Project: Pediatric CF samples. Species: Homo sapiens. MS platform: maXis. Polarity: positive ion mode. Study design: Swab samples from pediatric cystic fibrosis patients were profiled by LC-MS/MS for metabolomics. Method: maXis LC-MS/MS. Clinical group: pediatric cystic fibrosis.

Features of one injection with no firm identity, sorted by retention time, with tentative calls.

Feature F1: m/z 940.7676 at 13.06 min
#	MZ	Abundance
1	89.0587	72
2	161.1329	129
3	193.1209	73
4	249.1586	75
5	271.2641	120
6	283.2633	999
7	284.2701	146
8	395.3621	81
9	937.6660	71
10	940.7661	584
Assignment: Fragments with one fitting formula: 89.0587 C4H9O2+.

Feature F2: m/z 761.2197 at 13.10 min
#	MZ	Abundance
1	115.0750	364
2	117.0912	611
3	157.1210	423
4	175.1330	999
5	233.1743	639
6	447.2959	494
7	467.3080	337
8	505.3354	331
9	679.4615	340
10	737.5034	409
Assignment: Fragments with one fitting formula: 117.0912 C6H13O2+, 115.0750 C6H11O2+.

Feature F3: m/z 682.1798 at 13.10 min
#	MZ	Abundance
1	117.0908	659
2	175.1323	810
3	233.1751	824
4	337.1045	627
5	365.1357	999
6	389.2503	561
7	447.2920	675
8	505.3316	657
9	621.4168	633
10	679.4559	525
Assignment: Fragments with one fitting formula: 117.0908 C6H13O2+.

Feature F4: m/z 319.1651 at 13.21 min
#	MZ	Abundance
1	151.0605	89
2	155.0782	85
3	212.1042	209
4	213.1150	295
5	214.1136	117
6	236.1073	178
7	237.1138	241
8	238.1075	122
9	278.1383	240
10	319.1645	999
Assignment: Candidate ion formulas, none certain: C17H23N2O4+ (score 0.09, explains 47%).

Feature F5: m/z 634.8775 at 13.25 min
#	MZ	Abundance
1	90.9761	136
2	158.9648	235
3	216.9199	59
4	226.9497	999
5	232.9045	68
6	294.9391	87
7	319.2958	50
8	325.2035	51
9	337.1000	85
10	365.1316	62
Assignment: Reads as inorganic or metal-containing ion. (p = 0.80)
